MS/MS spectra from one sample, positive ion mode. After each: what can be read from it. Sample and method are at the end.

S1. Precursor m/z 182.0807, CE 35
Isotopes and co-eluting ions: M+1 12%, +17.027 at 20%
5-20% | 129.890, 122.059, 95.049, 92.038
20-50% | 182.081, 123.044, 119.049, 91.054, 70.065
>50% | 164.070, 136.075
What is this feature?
Likely Tyrosine, NC(Cc1ccc(O)cc1)C(=O)O (C9H11NO3, [M+H]+). Estimated probability 0.74. RT 3.9 min.
Assigned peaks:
- 182.081 = precursor
- 164.070 = C9H10NO2+ (H2O lost)
- 136.075 = C8H10NO+ tyrosine immonium
- 123.044 = C7H7O2+ (C2H5NO lost)
- 122.059 = C7H8NO+ (C2H4O2 lost)
- 119.049 = C8H7O+ (CH5NO2 lost)
- 95.049 = C6H7O+ (C3H5NO2 lost)
- 91.054 = C7H7+ benzyl/tropylium
- 70.065 = C4H8N+ (C5H4O3 lost)
Ranked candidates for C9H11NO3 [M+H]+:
- Tyrosine, NC(Cc1ccc(O)cc1)C(=O)O: 0.74
- other: 0.26

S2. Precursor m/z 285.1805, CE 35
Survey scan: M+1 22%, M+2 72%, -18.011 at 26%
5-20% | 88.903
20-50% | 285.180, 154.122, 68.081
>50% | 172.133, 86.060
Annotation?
Ion formula probably C14H25N2O4+. Likely class: Carboxylic acids and derivatives. Estimated probability 0.63. RT 4.1 min.
Assigned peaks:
- 285.180 = precursor
- 172.133 = C9H18NO2+ (C5H7NO2 lost)
- 154.122 = C9H16NO+ (C5H9NO3 lost)
- 86.060 = C4H8NO+ (C10H17NO3 lost)

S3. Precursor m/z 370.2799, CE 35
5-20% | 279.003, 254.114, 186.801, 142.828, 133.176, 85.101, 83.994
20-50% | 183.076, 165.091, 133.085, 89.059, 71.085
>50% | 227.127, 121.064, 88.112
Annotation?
Unassigned. The spectrum may be mixed. RT 3.7 min.

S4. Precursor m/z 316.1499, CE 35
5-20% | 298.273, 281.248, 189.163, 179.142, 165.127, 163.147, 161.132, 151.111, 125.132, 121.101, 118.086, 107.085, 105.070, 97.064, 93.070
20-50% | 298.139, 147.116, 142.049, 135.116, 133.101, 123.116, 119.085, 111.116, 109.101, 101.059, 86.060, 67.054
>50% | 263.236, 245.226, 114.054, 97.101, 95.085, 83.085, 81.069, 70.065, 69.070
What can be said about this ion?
C13H22N3O6+; most likely C13H21N3O6 as [M+H]+. No structure assigned. This scan alone may not settle the call. Estimated probability 0.90. The spectrum may be mixed. RT 3.3 min.
Assigned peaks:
- 298.139 = C13H20N3O5+ (H2O lost)
- 179.142 = C12H19O+ (CH3N3O5 lost)
- 165.127 = C11H17O+ (C2H5N3O5 lost)
- 163.147 = C12H19+ (CH3N3O6 lost)
- 161.132 = C12H17+ (CH5N3O6 lost)
- 151.111 = C10H15O+ (C3H7N3O5 lost)
- 147.116 = C11H15+ (C2H7N3O6 lost)
- 142.049 = C6H8NO3+ (C7H14N2O3 lost)
- 135.116 = C10H15+ (C3H7N3O6 lost)
- 133.101 = C10H13+ (C3H9N3O6 lost)
- 125.132 = C9H17+ (C4H5N3O6 lost)
- 123.116 = C9H15+ (C4H7N3O6 lost)
- 121.101 = C9H13+ (C4H9N3O6 lost)
- 119.085 = C9H11+ (C4H11N3O6 lost)
- 118.086 = C5H12NO2+ (C8H10N2O4 lost)
- 114.054 = C5H8NO2+
- 111.116 = C8H15+
- 109.101 = C8H13+
- 107.085 = C8H11+
- 105.070 = C8H9+
- 101.059 = C5H9O2+
- 97.101 = C7H13+
- 97.064 = C6H9O+
- 95.085 = C7H11+
- 93.070 = C7H9+
- 86.060 = C4H8NO+
- 83.085 = C6H11+
- 81.069 = C6H9+
- 70.065 = C4H8N+
- 69.070 = C5H9+
- 67.054 = C5H7+

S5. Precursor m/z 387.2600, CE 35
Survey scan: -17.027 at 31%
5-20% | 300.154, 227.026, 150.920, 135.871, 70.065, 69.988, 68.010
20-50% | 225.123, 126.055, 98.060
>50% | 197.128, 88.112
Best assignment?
Formula candidates: C18H35N4O5+, score 0.10. RT 3.7 min.

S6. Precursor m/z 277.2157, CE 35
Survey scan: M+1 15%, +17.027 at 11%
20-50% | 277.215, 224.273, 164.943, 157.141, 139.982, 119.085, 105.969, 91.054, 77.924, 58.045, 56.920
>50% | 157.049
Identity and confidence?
Ion formula probably C18H29O2+. Another ion of the same compound would help confirm this. Some main peaks are unassigned, so the spectrum may be mixed. RT 3.8 min.

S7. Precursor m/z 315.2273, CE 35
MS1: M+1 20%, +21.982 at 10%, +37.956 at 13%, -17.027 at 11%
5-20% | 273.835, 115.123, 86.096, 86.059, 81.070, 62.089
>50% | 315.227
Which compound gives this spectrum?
Ion formula probably C16H31N2O4+. Estimated probability 0.74. RT 3.6 min.
Assigned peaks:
- 315.227 = precursor
- 115.123 = C6H15N2+
- 86.096 = C5H12N+
- 86.059 = C4H8NO+
- 81.070 = C6H9+
Ranked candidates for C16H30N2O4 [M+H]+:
- CC(C)(C)OC(=O)NC1CCCCC1NC(=O)OC(C)(C)C: 0.27
- other: 0.73

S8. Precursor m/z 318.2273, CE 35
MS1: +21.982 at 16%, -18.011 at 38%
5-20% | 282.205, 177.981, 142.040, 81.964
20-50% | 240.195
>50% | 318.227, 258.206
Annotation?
Precursor loses 2 H2O to 282.205, C2H4O2 to 258.206. Formula candidates: C16H32NO5+, score 0.45. RT 3.9 min.

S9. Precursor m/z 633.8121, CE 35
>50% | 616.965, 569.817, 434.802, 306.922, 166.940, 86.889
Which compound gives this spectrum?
Likely inorganic or metal-containing ion. Estimated probability 0.65. RT 3.6 min.

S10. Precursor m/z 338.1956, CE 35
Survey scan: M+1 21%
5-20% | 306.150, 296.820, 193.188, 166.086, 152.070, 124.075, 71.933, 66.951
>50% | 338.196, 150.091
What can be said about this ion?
Ion formula probably C18H28NO5+. Estimated probability 0.74. RT 3.5 min.
Assigned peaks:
- 338.196 = precursor
- 166.086 = C9H12NO2+ (C9H16O3 lost)
- 152.070 = C8H10NO2+ (C10H18O3 lost)
- 150.091 = C9H12NO+ (C9H16O4 lost)
- 124.075 = C7H10NO+

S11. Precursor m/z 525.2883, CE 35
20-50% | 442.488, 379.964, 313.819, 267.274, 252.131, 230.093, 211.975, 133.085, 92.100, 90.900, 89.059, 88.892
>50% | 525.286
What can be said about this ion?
Ion formula probably C22H46NaO12+. This scan alone may not settle the call. The spectrum may be mixed. RT 3.7 min.

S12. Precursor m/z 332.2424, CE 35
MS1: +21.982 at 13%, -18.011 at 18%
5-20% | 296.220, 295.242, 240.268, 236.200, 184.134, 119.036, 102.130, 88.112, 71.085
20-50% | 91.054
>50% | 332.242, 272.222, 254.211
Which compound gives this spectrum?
Precursor loses 2 H2O to 296.220, C2H4O2 to 272.222. Formula candidates: C17H34NO5+, score 0.85. The first would be C17H33NO5 as [M+H]+. If C17H34NO5+: fragments: 296.220 C17H30NO3+, 272.222 C15H30NO3+, 254.211 C15H28NO2+, 236.200 C15H26NO+, 91.054 C7H7+, 88.112 C5H14N+, 71.085 C5H11+. RT 3.7 min.

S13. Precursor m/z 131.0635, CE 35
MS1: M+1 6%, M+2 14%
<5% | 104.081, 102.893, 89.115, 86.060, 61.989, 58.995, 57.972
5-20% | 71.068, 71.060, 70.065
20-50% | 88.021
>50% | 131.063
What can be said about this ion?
C5H11N2S+; most likely C5H10N2S as [M+H]+. No structure assigned. Estimated probability 0.75. RT 4.0 min.
Assigned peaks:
- 131.063 = precursor
- 88.021 = C3H6NS+ (C2H5N lost)
- 71.060 = C3H7N2+ (C2H4S lost)
- 70.065 = C4H8N+ (CH3NS lost)
- 58.995 = C2H3S+ (C3H8N2 lost)
Ranked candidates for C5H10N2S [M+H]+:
- N,N-dimethylaziridine-1-carbothioamide, CN(C)C(=S)N1CC1: 0.10
- N,N-dimethyl-4,5-dihydro-1,3-thiazol-2-amine, CN(C)C1=NCCS1: 0.09
- other: 0.81

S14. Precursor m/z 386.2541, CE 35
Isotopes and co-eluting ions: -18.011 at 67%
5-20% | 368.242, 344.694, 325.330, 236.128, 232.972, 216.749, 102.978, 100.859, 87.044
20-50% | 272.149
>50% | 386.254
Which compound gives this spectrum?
Precursor loses H2O to 368.242. Formula candidates: C20H36NO6+, score 0.32. RT 3.9 min.

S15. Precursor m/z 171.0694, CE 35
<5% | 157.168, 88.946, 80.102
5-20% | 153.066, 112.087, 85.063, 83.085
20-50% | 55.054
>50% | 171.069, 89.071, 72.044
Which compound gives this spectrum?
No confident match or formula. The spectrum may be mixed. RT 4.3 min.

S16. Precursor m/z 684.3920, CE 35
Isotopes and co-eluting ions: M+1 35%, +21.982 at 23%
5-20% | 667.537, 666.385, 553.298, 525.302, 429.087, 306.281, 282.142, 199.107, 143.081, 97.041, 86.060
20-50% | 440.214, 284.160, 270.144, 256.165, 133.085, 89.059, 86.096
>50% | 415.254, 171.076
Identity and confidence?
Unassigned. RT 3.9 min.

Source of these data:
Sample origin: Homo sapiens
MS platform: Obitrap ID-X Tribrid
Study design: Human tibial bone from four body donors was sampled fresh and again after skeletonisation outdoors at several post-mortem intervals. Metabolomics and lipidomics were run to find markers that separate fresh from decomposed bone and estimate the post-mortem interval.
Sample: time: 872 days post-mortem; material: tibial bone; clinical group: deceased body donor; decomposition stage: Skeletonised; method: HILIC, positive ESI, metabolomics
Study: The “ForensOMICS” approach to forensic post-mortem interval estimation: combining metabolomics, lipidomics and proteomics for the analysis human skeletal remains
